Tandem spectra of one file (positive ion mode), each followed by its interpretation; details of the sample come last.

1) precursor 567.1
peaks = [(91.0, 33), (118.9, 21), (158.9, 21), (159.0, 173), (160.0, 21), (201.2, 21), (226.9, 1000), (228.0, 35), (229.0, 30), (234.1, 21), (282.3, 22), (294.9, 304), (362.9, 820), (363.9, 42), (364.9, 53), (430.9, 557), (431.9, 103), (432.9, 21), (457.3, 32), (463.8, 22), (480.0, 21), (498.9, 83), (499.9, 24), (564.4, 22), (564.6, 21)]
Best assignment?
Reads as inorganic or metal-containing ion. Observed at 717 s.

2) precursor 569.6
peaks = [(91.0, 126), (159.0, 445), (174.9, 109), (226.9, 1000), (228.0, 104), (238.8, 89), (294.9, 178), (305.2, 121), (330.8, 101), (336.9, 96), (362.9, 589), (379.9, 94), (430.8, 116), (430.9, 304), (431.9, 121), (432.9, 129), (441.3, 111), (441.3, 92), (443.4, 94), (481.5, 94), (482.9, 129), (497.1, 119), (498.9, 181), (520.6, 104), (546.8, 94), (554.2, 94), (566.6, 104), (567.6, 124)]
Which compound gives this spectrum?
Reads as inorganic or metal-containing ion. A better scan would help confirm this. Observed at 677 s.

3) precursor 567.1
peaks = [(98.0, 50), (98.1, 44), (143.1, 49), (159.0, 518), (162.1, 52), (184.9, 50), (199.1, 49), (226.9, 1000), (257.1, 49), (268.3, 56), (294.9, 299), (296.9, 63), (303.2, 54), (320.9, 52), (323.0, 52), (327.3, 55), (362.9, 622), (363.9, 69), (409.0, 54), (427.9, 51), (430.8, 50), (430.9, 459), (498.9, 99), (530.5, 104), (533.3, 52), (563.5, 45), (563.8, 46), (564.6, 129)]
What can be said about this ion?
Reads as inorganic or metal-containing ion. Observed at 723 s.

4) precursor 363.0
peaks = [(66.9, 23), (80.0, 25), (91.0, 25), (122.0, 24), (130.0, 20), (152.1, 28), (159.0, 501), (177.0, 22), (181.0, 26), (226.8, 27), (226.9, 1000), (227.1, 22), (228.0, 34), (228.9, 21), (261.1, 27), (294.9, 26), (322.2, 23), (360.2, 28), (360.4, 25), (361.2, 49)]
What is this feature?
Reads as inorganic or metal-containing ion. Observed at 691 s.

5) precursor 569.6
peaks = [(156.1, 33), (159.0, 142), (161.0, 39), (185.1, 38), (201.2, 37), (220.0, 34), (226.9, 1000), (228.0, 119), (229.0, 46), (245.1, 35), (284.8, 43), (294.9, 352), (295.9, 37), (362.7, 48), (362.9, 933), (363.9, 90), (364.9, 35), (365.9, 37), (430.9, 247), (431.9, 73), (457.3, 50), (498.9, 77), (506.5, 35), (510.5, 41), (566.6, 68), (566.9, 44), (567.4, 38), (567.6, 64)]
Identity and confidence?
Reads as inorganic or metal-containing ion. Observed at 702 s.

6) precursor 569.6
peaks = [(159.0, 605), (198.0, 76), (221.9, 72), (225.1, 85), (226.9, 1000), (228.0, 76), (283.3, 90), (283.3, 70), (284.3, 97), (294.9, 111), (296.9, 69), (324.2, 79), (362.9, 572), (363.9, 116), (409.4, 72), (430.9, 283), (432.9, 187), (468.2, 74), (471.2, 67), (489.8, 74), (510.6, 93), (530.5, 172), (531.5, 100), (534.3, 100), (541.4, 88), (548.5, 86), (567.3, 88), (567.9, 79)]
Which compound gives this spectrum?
Reads as inorganic or metal-containing ion. A better scan would help confirm this. Observed at 709 s.

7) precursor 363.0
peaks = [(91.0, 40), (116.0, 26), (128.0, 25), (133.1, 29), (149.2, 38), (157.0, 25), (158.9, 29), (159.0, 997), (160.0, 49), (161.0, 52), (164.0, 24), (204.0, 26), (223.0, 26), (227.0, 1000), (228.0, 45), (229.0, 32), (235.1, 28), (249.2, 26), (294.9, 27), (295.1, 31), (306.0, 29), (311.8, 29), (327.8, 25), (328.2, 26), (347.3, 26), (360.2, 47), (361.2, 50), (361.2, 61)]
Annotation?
Reads as inorganic or metal-containing ion. Observed at 721 s.

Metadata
Organism: Cyanobacteria
Mass spectrometer: maXis
Preparation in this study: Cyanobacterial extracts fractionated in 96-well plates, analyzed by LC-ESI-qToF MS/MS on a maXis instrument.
Method: LC-ESI-qToF MS/MS, maXis
Data set: Cyanobacteria
